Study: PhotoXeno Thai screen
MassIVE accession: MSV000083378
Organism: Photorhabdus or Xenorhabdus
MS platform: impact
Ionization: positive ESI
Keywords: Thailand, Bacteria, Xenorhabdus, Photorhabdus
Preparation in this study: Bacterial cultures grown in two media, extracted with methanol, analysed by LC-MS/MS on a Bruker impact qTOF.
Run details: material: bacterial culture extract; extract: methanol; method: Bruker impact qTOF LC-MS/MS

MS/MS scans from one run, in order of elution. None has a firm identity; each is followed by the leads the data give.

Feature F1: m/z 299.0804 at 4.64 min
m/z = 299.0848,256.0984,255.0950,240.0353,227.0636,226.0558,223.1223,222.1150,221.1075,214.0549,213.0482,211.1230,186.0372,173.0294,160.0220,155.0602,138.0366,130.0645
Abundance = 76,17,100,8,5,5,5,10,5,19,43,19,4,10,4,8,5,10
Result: Best ion formula, uncertain: C16H15N2O2S+.
Fragment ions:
- 130.0645 C9H8N+
- 138.0366 C7H8NS+
- 155.0602 C10H7N2+
- 160.0220 C9H6NS+
- 186.0372 C11H8NS+
- 211.1230 C14H15N2+ (loss of C2O2S)
- 213.0482 C12H9N2S+ (loss of C4H6O2)
- 221.1075 C15H13N2+ (loss of CH2O2S)
- 223.1223 C15H15N2+ (loss of CO2S)
- 227.0636 C13H11N2S+ (loss of C3H4O2)
- 255.0950 C15H15N2S+ (loss of CO2)
- 299.0848 precursor

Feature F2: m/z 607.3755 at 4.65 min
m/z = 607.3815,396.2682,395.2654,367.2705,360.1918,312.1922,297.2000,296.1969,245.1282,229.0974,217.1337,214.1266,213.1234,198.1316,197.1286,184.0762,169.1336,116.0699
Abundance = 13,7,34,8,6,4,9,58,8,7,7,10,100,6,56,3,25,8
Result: Tentatively CC(C)C(NC(=O)C1CCCN1)C(=O)NC(C(=O)NC(C(=O)N1CCCC1C(=O)N1CCCC1C(=O)O)C(C)C)C(C)C or a related isomer (C30H50N6O7, [M+H]+). Likely class: Polypeptides.
Possible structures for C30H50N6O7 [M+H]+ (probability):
- 0.64 CC(C)C(NC(=O)C1CCCN1)C(=O)NC(C(=O)NC(C(=O)N1CCCC1C(=O)N1CCCC1C(=O)O)C(C)C)C(C)C
- 0.04 CC(C)C(N)C(=O)N1CCCC1C(=O)NC(C(=O)NC(C(=O)N1CCCC1C(=O)N1CCCC1C(=O)O)C(C)C)C(C)C (in silico)
- 0.32 none of these
Fragment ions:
- 116.0699 C5H10NO2+
- 169.1336 C9H17N2O+
- 197.1286 C10H17N2O2+
- 213.1234 C10H17N2O3+
- 217.1337 C13H17N2O+
- 360.1918 C19H26N3O4+
- 607.3815 precursor

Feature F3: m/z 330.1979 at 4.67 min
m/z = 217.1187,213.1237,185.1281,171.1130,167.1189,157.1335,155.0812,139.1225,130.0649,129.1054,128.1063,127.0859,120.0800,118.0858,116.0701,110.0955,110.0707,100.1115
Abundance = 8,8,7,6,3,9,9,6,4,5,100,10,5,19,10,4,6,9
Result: Best ion formula, uncertain: C15H28N3O5+.
Fragment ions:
- 100.1115 C6H14N+
- 110.0707 C5H8N3+
- 116.0701 C5H10NO2+
- 118.0858 C5H12NO2+
- 127.0859 C6H11N2O+
- 128.1063 C7H14NO+
- 130.0649 C9H8N+
- 139.1225 C8H15N2+
- 155.0812 C7H11N2O2+
- 157.1335 C8H17N2O+
- 171.1130 C8H15N2O2+
- 185.1281 C9H17N2O2+
- 213.1237 C10H17N2O3+

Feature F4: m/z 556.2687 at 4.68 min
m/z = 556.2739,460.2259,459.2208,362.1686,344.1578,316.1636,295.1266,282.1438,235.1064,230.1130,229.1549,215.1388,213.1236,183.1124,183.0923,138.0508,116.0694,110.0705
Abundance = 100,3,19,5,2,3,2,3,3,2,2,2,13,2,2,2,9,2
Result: Ion C26H39N5NaO7+, likely [M+Na]+ of C26H39N5O7; structure open.
Fragment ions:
- 110.0705 C5H8N3+
- 116.0694 C5H10NO2+
- 183.0923 C12H11N2+
- 556.2739 precursor

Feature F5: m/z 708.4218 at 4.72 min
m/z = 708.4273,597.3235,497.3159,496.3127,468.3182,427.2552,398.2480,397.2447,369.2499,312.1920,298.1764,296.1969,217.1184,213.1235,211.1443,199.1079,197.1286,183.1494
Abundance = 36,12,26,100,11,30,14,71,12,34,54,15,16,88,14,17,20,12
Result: Likely CC(C)C(NC(=O)C(NC(=O)C1CCCN1C(=O)C(N)C(C)O)C(C)C)C(=O)NC(C(=O)N1CCCC1C(=O)N1CCCC1C(=O)O)C(C)C or a close isomer (C34H57N7O9, [M+H]+). Likely class: Polypeptides.
Possible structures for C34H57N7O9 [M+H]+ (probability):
- 0.77 CC(C)C(NC(=O)C(NC(=O)C1CCCN1C(=O)C(N)C(C)O)C(C)C)C(=O)NC(C(=O)N1CCCC1C(=O)N1CCCC1C(=O)O)C(C)C
- 0.23 none of these
Fragment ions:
- 183.1494 C10H19N2O+
- 197.1286 C10H17N2O2+
- 199.1079 C9H15N2O3+
- 211.1443 C11H19N2O2+
- 213.1235 C10H17N2O3+
- 708.4273 precursor

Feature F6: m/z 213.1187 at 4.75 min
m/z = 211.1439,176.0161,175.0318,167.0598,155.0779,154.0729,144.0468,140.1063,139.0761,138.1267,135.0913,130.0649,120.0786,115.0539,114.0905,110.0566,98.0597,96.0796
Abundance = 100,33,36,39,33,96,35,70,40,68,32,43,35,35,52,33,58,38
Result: The ion is C5H17N4O5+. Possibly formed in the source. Some main peaks are unassigned, so the spectrum may be mixed.

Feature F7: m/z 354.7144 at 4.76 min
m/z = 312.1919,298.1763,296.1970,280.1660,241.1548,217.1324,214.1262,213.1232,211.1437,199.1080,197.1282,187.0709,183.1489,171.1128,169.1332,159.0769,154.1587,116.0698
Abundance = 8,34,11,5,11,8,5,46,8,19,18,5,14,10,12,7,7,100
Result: Fragments with one fitting formula: 154.1587 C10H20N+, 116.0698 C5H10NO2+. No formula scored well. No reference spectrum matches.

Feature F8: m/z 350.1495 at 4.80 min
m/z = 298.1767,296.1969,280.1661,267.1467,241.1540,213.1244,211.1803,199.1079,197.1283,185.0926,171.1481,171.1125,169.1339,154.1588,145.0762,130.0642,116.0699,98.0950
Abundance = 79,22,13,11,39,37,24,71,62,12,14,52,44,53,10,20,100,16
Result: Fragments with one fitting formula: 154.1588 C10H20N+, 116.0699 C5H10NO2+, 98.0950 C6H12N+. No formula scored well. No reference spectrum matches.

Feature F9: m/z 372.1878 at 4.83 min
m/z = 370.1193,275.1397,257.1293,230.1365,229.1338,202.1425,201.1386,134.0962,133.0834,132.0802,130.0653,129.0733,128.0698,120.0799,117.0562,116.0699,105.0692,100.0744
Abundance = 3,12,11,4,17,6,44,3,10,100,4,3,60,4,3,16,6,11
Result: Best ion formula, uncertain: C20H26N3O4+.
Fragment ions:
- 100.0744 C5H10NO+
- 105.0692 C8H9+
- 116.0699 C5H10NO2+
- 128.0698 C6H10NO2+
- 132.0802 C9H10N+
- 201.1386 C13H17N2+
- 229.1338 C14H17N2O+
- 257.1293 C15H17N2O2+

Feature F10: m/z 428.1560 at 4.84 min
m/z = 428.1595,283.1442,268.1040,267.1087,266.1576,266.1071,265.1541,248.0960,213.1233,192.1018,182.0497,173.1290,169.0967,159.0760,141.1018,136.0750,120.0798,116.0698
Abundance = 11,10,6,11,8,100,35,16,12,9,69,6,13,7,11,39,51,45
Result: Ion C17H26N5O6S+, likely [M+H]+ of C17H25N5O6S; structure open.
Possible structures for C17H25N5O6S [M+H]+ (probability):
- 0.13 CSc1nc(NCC=C(C)COC2OC(CO)C(O)C(O)C2O)c2[nH]cnc2n1 (in silico)
- 0.03 CSc1nc(NCC=C(C)CO)c2ncn(C3OC(CO)C(O)C(O)C3O)c2n1 (in silico)
- 0.84 none of these
Fragment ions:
- 116.0698 C5H10NO2+
- 136.0750 C8H10NO+
- 141.1018 C7H13N2O+
- 159.0760 C6H11N2O3+
- 169.0967 C8H13N2O2+
- 173.1290 C8H17N2O2+
- 192.1018 C11H14NO2+
- 213.1233 C10H17N2O3+
- 248.0960 C11H14N5S+
- 428.1595 precursor

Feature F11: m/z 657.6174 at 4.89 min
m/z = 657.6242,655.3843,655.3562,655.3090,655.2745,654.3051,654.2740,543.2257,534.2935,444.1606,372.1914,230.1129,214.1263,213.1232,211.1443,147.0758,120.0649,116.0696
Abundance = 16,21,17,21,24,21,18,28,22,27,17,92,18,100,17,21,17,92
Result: Fragments with one fitting formula: 116.0696 C5H10NO2+. No formula scored well. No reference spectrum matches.

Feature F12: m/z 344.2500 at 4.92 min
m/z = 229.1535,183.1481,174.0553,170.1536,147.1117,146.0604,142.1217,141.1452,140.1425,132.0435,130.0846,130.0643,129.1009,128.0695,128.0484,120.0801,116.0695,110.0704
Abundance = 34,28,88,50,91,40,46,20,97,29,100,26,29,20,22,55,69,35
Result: Best ion formula, uncertain: C17H34N3O4+. A better scan would help confirm this.
Fragment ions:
- 110.0704 C5H8N3+
- 116.0695 C5H10NO2+
- 128.0484 C9H6N+
- 128.0695 C6H10NO2+
- 129.1009 C6H13N2O+
- 130.0643 C9H8N+
- 130.0846 C6H12NO2+
- 132.0435 C8H6NO+
- 140.1425 C9H18N+
- 142.1217 C8H16NO+
- 146.0604 C9H8NO+
- 147.1117 C6H15N2O2+
- 170.1536 C10H20NO+
- 174.0553 C10H8NO2+
- 183.1481 C10H19N2O+
- 229.1535 C11H21N2O3+

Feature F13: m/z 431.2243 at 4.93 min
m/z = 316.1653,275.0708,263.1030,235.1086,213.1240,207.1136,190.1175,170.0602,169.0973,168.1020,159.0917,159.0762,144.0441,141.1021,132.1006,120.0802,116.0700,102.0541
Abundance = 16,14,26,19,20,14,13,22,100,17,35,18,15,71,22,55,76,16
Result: Ion C22H31N4O5+, likely [M+H]+ of C22H30N4O5; structure open. Likely class: Polypeptides.
Possible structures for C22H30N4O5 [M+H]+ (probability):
- 0.08 CC(N)C(=O)N1CCCC1C(=O)NC(Cc1ccccc1)C(=O)N1CCCC1C(=O)O (in silico)
- 0.03 CC(NC(=O)C1CCCN1)C(=O)NC(Cc1ccccc1)C(=O)N1CCCC1C(=O)O (in silico)
- 0.89 none of these
Fragment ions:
- 102.0541 C4H8NO2+
- 116.0700 C5H10NO2+
- 132.1006 C6H14NO2+
- 141.1021 C7H13N2O+
- 144.0441 C9H6NO+
- 159.0762 C6H11N2O3+
- 159.0917 C10H11N2+
- 168.1020 C9H14NO2+
- 169.0973 C8H13N2O2+
- 170.0602 C11H8NO+
- 190.1175 C7H16N3O3+
- 263.1030 C13H15N2O4+
- 316.1653 C17H22N3O3+

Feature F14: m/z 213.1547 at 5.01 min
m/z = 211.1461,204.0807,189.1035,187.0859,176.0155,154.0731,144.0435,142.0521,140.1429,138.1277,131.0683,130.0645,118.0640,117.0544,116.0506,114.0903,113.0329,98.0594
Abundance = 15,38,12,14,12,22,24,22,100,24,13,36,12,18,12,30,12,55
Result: Fragments with one fitting formula: 140.1429 C9H18N+, 138.1277 C9H16N+. No formula scored well. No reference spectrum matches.

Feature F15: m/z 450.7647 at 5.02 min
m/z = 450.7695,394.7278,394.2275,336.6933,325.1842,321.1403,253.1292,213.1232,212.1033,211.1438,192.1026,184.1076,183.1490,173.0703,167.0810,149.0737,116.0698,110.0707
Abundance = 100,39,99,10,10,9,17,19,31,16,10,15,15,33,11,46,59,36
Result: Fragments with one fitting formula: 116.0698 C5H10NO2+. No formula scored well. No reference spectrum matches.

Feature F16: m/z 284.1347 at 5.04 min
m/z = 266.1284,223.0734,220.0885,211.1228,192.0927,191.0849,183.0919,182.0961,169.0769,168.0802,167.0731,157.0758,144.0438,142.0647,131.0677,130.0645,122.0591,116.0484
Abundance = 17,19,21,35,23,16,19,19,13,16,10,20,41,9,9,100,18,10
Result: Likely cyclo(L-Trp-L-Pro), O=C1NC(Cc2c[nH]c3ccccc23)C(=O)N2CCCC12 or a close isomer (C16H17N3O2, [M+H]+). A better scan would help confirm this.
Possible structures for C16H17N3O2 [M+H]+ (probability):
- 0.73 cyclo(L-Trp-L-Pro), O=C1NC(Cc2c[nH]c3ccccc23)C(=O)N2CCCC12
- 0.27 none of these
Fragment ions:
- 116.0484 C8H6N+
- 122.0591 C7H8NO+
- 130.0645 C9H8N+
- 142.0647 C10H8N+
- 144.0438 C9H6NO+
- 157.0758 C10H9N2+
- 168.0802 C12H10N+
- 169.0769 C11H9N2+
- 182.0961 C13H12N+
- 183.0919 C12H11N2+
- 191.0849 C15H11+ (loss of CH7N3O2)
- 211.1228 C14H15N2+ (loss of C2H3NO2)
- 223.0734 C15H11O2+ (loss of CH7N3)
- 266.1284 C16H16N3O+ (loss of H2O)

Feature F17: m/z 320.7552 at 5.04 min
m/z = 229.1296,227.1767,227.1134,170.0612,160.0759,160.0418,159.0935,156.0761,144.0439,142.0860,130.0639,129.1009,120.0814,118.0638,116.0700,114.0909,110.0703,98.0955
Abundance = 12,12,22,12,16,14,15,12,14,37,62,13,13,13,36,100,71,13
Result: Fragments with one fitting formula: 116.0700 C5H10NO2+, 98.0955 C6H12N+. No formula scored well. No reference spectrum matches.

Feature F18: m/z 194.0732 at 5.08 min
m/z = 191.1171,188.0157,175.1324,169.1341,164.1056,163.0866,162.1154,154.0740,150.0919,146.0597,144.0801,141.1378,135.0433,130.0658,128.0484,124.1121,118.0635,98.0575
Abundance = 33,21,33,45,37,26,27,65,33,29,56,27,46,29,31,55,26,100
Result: No formula scored well. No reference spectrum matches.

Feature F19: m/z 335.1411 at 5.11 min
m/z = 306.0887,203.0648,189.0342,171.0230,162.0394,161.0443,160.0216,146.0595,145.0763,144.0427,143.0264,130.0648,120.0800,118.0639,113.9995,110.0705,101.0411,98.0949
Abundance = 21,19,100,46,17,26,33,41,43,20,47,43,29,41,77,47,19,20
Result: Best ion formula, uncertain: C14H27N2O3S2+. A better scan would help confirm this.
Fragment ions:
- 98.0949 C6H12N+
- 101.0411 C5H9S+
- 113.9995 C4H4NOS+
- 118.0639 C8H8N+
- 130.0648 C9H8N+
- 143.0264 C5H7N2OS+
- 144.0427 C9H6NO+
- 145.0763 C9H9N2+
- 146.0595 C9H8NO+
- 160.0216 C9H6NS+
- 161.0443 C7H13S2+
- 162.0394 C6H12NS2+

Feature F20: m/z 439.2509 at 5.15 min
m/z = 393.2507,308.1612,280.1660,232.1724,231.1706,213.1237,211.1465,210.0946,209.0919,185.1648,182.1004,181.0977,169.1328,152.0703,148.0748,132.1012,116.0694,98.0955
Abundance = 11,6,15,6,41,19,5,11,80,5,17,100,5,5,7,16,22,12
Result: Best ion formula, uncertain: C21H35N4O6+.
Fragment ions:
- 98.0955 C6H12N+
- 116.0694 C5H10NO2+
- 132.1012 C6H14NO2+
- 148.0748 C9H10NO+
- 152.0703 C8H10NO2+
- 169.1328 C9H17N2O+
- 181.0977 C9H13N2O2+
- 185.1648 C10H21N2O+
- 209.0919 C10H13N2O3+
- 211.1465 C16H19+
- 393.2507 C20H33N4O4+ (loss of CH2O2)

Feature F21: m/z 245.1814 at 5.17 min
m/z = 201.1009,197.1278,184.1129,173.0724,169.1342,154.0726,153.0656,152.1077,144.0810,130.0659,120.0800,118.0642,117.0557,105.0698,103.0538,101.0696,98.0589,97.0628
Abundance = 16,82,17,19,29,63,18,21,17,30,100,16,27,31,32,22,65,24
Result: No formula scored well. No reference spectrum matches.

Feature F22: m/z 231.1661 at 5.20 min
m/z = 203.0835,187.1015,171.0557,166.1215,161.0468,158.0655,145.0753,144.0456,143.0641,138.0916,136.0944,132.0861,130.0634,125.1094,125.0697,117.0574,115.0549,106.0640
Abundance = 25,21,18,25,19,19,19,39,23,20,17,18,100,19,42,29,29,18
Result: Fragments with one fitting formula: 136.0944 C5H14NO3+. No formula scored well. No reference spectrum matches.

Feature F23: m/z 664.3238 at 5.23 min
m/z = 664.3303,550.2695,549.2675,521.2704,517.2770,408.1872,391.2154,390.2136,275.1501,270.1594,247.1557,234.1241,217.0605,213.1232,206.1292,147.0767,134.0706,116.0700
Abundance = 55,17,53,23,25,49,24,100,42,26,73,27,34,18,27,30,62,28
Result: Fragments with one fitting formula: 116.0700 C5H10NO2+. No formula scored well. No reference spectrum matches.

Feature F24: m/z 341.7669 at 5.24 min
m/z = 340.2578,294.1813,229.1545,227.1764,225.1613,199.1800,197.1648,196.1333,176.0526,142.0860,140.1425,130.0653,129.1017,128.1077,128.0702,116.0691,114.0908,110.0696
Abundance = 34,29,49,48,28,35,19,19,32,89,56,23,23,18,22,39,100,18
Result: Fragments with one fitting formula: 140.1425 C9H18N+, 116.0691 C5H10NO2+. No formula scored well. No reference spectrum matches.

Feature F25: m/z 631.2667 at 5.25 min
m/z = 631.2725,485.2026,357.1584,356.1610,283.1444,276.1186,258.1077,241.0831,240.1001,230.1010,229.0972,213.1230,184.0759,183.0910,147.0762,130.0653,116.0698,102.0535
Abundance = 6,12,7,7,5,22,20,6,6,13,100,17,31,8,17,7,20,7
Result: Fragments with one fitting formula: 116.0698 C5H10NO2+, 102.0535 C4H8NO2+. No formula scored well. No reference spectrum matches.
